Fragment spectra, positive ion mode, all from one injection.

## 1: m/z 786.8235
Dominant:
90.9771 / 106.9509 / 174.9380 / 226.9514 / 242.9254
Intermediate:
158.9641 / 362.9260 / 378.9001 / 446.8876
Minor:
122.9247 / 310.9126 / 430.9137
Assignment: Reads as salt cluster ion (C11H7O18F6Na9K+). RT = 64 s

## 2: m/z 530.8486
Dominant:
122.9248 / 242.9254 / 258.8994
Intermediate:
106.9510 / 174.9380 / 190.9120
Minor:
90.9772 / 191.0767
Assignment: Reads as inorganic or metal-containing ion. RT = 64 s

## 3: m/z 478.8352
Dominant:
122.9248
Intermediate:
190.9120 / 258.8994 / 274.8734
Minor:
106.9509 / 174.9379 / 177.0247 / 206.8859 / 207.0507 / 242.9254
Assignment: Reads as inorganic or metal-containing ion. RT = 64 s

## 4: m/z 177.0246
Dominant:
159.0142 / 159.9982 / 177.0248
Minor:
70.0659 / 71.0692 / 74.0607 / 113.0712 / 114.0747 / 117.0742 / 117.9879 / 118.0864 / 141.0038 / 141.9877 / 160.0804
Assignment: Mass differences fit NH3 to 159.9982, H2O to 159.0142. Tentative formulas, best first: C4H6FN4OS+, score 0.76. Top candidate: [M+H]+ of C4H5FN4OS. If C4H6FN4OS+: fragments: 159.9982 C4H3FN3OS+, 159.0142 C4H4FN4S+, 141.9877 C4HFN3S+. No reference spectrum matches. RT = 67 s

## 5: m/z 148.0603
Dominant:
84.0450 [C4H6NO+ loss of CH2O2 + H2O] / 86.0489
Intermediate:
102.0553 [C4H8NO2+ loss of CH2O2] / 104.0596 / 132.0544
Minor:
85.0482 / 103.0586 / 130.0500 [C5H8NO3+ loss of H2O]
Assignment: [M+H]+ of C5H9NO4, probably glutamic acid, NC(CCC(=O)O)C(=O)O. Class: Carboxylic acids and derivatives. RT = 69 s.
Candidates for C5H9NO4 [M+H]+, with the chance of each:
- 0.84 glutamic acid, NC(CCC(=O)O)C(=O)O
- 0.16 none of these

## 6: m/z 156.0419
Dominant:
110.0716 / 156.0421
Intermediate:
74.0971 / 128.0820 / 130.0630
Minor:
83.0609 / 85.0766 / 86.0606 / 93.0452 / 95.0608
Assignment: No formula scored well. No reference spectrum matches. RT = 69 s

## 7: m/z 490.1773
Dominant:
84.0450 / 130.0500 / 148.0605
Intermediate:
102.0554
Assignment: Reads as magnesium adduct ion (MgC17H30N4O11+). RT = 73 s

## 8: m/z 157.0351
Dominant:
79.0219 [C2H7OS+ loss of C2H6OS] / 111.0920
Intermediate:
116.0056
Minor:
70.0658 / 82.0658 / 86.0042 / 101.0714 / 107.0004 / 116.0708 / 125.0108
Assignment: Ion formula probably C4H13O2S2+. This spectrum alone may not be enough to confirm it. RT = 79 s

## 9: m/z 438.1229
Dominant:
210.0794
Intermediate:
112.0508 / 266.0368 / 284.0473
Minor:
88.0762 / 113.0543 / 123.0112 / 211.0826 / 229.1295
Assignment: Fragments with one fitting formula: 112.0508 C4H6N3O+. Tentative formulas, best first: C21H20N5O4S+, score 0.37. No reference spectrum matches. RT = 80 s

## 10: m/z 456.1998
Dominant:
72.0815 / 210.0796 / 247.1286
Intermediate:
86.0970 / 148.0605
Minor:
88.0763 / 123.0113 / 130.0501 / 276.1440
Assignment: Fragments with one fitting formula: 86.0970 C5H12N+, 72.0815 C4H10N+. No formula scored well. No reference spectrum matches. RT = 86 s

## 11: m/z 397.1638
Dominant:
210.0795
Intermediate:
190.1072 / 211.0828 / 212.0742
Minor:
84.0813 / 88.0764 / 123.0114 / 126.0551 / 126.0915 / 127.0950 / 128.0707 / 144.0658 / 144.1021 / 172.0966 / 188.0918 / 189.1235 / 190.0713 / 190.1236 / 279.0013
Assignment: Fragments with one fitting formula: 144.1021 C7H14NO2+, 128.0707 C6H10NO2+, 126.0915 C7H12NO+. Tentative formulas, best first: C15H29N2O8S+, score 0.30. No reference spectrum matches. RT = 88 s

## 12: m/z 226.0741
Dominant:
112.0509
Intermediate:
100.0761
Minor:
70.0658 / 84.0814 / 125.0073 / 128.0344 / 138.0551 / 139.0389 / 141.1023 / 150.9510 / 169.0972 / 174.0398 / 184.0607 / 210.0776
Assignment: Fragments with one fitting formula: 112.0509 C4H6N3O+, 100.0761 C5H10NO+. Tentative formulas, best first: C10H13ClN3O+, score 0.38. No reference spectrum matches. RT = 91 s

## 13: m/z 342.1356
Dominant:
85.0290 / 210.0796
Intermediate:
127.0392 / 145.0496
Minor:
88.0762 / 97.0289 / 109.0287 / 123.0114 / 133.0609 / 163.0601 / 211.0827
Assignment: Fragments with one fitting formula: 127.0392 C6H7O3+, 97.0289 C5H5O2+, 85.0290 C4H5O2+. Tentative formulas, best first: C16H24NO5S+, score 0.17. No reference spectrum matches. RT = 92 s

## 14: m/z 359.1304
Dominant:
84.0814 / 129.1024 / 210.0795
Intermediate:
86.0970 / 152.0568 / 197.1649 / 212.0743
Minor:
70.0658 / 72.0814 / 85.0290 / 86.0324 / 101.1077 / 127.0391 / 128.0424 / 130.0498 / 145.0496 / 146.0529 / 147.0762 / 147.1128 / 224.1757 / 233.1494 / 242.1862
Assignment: Fragments with one fitting formula: 129.1024 C6H13N2O+, 101.1077 C5H13N2+, 86.0970 C5H12N+, 85.0290 C4H5O2+, 84.0814 C5H10N+, 70.0658 C4H8N+. Possible markers: 86.0970 (leucine or isoleucine immonium), 84.0814 (lysine or pipecolate immonium). Tentative formulas, best first: C12H27N2O6S2+, score 0.44. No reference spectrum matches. RT = 102 s

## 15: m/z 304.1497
Dominant:
72.0814 [C4H10N+] / 129.1023 [C6H13N2O+ loss of C6H9NO5] / 148.0604 [C5H10NO4+ loss of C7H12N2O2]
Intermediate:
84.0449 [C4H6NO+] / 130.0499 [C5H8NO3+ loss of C7H14N2O3] / 157.0971 [C7H13N2O2+ loss of C5H9NO4] / 171.1491 [C9H19N2O+ loss of C3H3NO5] / 185.0920 [C8H13N2O3+ loss of C4H9NO3] / 205.0819 [C7H13N2O5+ loss of C5H9NO]
Minor:
70.0658 [C4H8N+] / 84.0813 [C5H10N+] / 86.0970 [C5H12N+] / 102.0553 [C4H8NO2+] / 110.0716 / 114.0552 [C5H8NO2+ loss of C7H14N2O4] / 116.0708 [C5H10NO2+ loss of C7H12N2O4] / 143.1178 / 170.0447 [C7H8NO4+ loss of C5H14N2O2] / 175.1192 / 187.0712 / 199.1442 [C10H19N2O2+ loss of C2H3NO4] / 286.1393 [C12H20N3O5+ loss of H2O]
Assignment: [M+H]+ of C12H21N3O6; a weak lead is Val-Gly-Glu, CC(C)C(N)C(=O)NCC(=O)NC(CCC(=O)O)C(=O)O or something close to it. RT = 105 s.
Candidates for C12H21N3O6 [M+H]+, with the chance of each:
- 0.43 Val-Gly-Glu, CC(C)C(N)C(=O)NCC(=O)NC(CCC(=O)O)C(=O)O
- 0.03 Gly-Val-Glu, CC(C)C(NC(=O)CN)C(=O)NC(CCC(=O)O)C(=O)O
- 0.54 none of these

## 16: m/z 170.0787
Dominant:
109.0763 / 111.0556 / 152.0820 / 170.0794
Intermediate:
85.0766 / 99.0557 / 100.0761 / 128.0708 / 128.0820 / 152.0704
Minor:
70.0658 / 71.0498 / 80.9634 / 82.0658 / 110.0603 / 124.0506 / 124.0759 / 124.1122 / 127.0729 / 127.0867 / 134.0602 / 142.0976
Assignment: Fragments with one fitting formula: 128.0820 C5H10N3O+, 128.0708 C6H10NO2+, 124.0506 C5H6N3O+, 111.0556 C5H7N2O+, 100.0761 C5H10NO+, 99.0557 C4H7N2O+, 71.0498 C4H7O+, 70.0658 C4H8N+. No formula scored well. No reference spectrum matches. RT = 106 s

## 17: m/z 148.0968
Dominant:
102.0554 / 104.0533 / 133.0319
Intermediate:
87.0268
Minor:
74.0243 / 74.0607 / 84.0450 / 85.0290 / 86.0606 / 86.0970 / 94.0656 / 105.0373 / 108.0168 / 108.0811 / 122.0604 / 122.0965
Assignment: Ion formula C6H14NO3+; adduct and structure open. Some main peaks are unassigned, so the spectrum may be mixed. RT = 107 s

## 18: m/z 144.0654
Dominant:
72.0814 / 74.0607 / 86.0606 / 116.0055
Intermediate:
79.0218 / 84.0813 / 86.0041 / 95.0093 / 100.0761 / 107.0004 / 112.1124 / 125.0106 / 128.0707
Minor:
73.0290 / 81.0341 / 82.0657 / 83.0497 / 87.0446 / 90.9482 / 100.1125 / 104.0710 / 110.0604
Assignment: Ion formula C6H10NO3+; adduct and structure open. Some main peaks are unassigned, so the spectrum may be mixed. RT = 109 s

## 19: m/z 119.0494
Dominant:
91.0548 [C7H7+ loss of CO] / 119.0494 [C8H7O+ (precursor)]
Minor:
73.0848
Assignment: [M+H-H2O]+ of C8H8O2; a weak lead is Phenylacetic acid, O=C(O)Cc1ccccc1 or something close to it. RT = 122 s.
Candidates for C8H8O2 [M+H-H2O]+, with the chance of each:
- 0.27 Phenylacetic acid, O=C(O)Cc1ccccc1
- 0.73 none of these

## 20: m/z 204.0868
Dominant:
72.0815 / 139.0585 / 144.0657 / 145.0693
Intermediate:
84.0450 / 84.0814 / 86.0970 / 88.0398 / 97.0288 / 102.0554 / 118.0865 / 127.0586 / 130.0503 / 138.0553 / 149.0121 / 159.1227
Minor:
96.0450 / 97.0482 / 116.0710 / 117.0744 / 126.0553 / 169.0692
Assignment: Likely formula C8H13NO5 ([M+H]+, ion C8H14NO5+). RT = 123 s

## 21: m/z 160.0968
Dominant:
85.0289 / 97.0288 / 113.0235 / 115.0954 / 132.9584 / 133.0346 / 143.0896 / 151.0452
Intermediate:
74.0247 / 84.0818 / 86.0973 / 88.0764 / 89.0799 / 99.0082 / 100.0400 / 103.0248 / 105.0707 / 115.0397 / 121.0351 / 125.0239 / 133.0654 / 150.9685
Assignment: Likely formula C7H13NO3 ([M+H]+, ion C7H14NO3+). Some main peaks are unassigned, so the spectrum may be mixed. RT = 127 s

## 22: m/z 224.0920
Dominant:
224.0917 [C11H14NO4+ (precursor)]
Intermediate:
70.0659 [C4H8N+ loss of C7H6O4] / 84.0815 [C5H10N+ loss of C6H4O4] / 86.0606 [C4H8NO+ loss of C7H6O3] / 150.0915 [C9H12NO+ loss of C2H2O3] / 150.9511 / 168.9616 / 178.0863 [C10H12NO2+ loss of CH2O2] / 196.0970 [C10H14NO3+ loss of CO]
Minor:
71.9299 / 74.0606 [C3H8NO+ loss of C8H6O3] / 81.0341 [C5H5O+ loss of C6H9NO3] / 85.0290 [C4H5O2+ loss of C7H9NO2] / 90.9483 / 97.0288 [C5H5O2+ loss of C6H9NO2] / 104.0711 [C4H10NO2+ loss of C7H4O2] / 109.0289 [C6H5O2+ loss of C5H9NO2] / 149.0120 / 178.1222 / 188.0922 / 206.0808 [C11H12NO3+ loss of H2O] / 206.1017
Assignment: Ion formula probably C11H14NO4+. RT = 129 s

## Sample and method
Run type: blank
Study: Streptomyces clavuligerus Lab
Keywords: Specialized metabolites
MassIVE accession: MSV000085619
